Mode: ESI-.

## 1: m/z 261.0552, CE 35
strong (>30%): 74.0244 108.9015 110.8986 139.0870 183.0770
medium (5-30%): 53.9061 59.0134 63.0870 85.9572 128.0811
The ion is C9H13N2O5S-. This scan alone may not settle the call. Eluted at 299 s.

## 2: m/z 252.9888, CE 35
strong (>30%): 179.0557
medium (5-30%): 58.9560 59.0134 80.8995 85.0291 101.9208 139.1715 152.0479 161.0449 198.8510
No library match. No formula scored well. The spectrum may be mixed. Eluted at 214 s.

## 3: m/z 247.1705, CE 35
strong (>30%): 175.0759 [C11H11O2- loss of C5H12] 247.1700 [C16H23O2- (precursor)]
medium (5-30%): 53.0210 134.9991 135.9215 144.0477 176.0837 [C11H12O2-•]
Best ion formula, uncertain: C16H23O2-. Estimated probability 0.83. Eluted at 205 s.
Ranked candidates for C16H24O2 [M-H]-: 2,5-bis(2-methylbutan-2-yl)cyclohexa-2,5-diene-1,4-dione, CCC(C)(C)C1=CC(=O)C(C(C)(C)CC)=CC1=O: 16%; 2,6-bis(2-methylbutan-2-yl)cyclohexa-2,5-diene-1,4-dione, CCC(C)(C)C1=CC(=O)C=C(C(C)(C)CC)C1=O: 6%; 7-(2-methylheptan-2-yl)-2,3-dihydro-1-benzofuran-4-ol, CCCCCC(C)(C)c1ccc(O)c2c1OCC2: 5%; Cc1cc(C(C)(C)CC(C)(C)C)cc(C=O)c1O: 5%; none of these: 68%

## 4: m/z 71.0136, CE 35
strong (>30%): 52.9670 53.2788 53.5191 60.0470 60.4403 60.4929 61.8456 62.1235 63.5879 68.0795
The ion is C3H3O2-. Possibly formed in the source. Much of the strong signal is not assigned to this ion. Eluted at 309 s.

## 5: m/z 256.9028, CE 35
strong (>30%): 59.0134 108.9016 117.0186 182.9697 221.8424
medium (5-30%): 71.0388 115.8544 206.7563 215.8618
Likely inorganic or metal-containing ion. Estimated probability 0.80. The spectrum may be mixed. Eluted at 201 s.

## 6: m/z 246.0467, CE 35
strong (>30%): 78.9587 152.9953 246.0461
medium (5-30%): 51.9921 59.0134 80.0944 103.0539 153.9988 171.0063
Tentatively glycero-3-phospho-(1'-glycerol), O=P(O)(OCC(O)CO)OCC(O)CO (C6H15O8P, [M-H]-). The selected precursor is its M+1 isotope peak. Estimated probability 0.59. Eluted at 246 s.

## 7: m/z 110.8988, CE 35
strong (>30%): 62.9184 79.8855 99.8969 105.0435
Likely inorganic or metal-containing ion. Estimated probability 0.65. Eluted at 328 s.

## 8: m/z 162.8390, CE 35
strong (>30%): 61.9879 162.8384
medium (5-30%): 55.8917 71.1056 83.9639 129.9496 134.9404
Likely inorganic or metal-containing ion. Estimated probability 0.65. Eluted at 196 s.

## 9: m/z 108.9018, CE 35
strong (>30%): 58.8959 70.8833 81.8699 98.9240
Likely inorganic or metal-containing ion. Estimated probability 0.65. Eluted at 317 s.

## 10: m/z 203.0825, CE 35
strong (>30%): 59.0133 [C2H3O2-] 74.0242 [C2H4NO2-] 116.0499 [C8H6N- loss of C3H5NO2] 143.1073
medium (5-30%): 128.0342 142.0654 [C10H8N- loss of CH3NO2] 163.0299 192.1296 195.8163
Tentatively Tryptophan, NC(Cc1c[nH]c2ccccc12)C(=O)O (C11H12N2O2, [M-H]-). Estimated probability 0.54. Eluted at 267 s.
Ranked candidates for C11H12N2O2 [M-H]-: Tryptophan, NC(Cc1c[nH]c2ccccc12)C(=O)O: 54%; none of these: 46%

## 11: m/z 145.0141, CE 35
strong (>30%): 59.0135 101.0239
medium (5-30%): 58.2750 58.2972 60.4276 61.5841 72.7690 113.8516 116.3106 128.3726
The ion is C5H5O5-. Much of the strong signal is not assigned to this ion. Eluted at 241 s.

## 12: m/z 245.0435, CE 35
strong (>30%): 59.0135 [C2H3O2-]
medium (5-30%): 61.8981 69.0568 71.0134 [C3H3O2-] 78.9583 [O3P-] 94.9245 101.0237 [C4H5O3-] 119.0343 [C4H7O4-] 166.9830 175.9216
Tentatively glycero-3-phospho-(1'-glycerol), O=P(O)(OCC(O)CO)OCC(O)CO (C6H15O8P, [M-H]-). This scan alone may not settle the call. Estimated probability 0.53. Eluted at 309 s.
Ranked candidates for C6H15O8P [M-H]-: glycero-3-phospho-(1'-glycerol), O=P(O)(OCC(O)CO)OCC(O)CO: 53%; none of these: 47%

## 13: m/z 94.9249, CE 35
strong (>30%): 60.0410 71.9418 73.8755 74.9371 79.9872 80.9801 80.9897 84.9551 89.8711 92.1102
Likely inorganic or metal-containing ion. Estimated probability 0.65. Eluted at 235 s.

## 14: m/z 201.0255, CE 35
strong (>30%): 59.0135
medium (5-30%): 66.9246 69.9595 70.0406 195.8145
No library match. No formula scored well. Eluted at 327 s.

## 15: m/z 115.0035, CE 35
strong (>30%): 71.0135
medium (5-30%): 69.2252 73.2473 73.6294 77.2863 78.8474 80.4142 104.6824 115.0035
The ion is C4H3O4-. This scan alone may not settle the call. Eluted at 302 s.

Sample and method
Organism or sample type: Vibrio cholerae
Instrument: Thermo Fusion Orbitrap
Sample: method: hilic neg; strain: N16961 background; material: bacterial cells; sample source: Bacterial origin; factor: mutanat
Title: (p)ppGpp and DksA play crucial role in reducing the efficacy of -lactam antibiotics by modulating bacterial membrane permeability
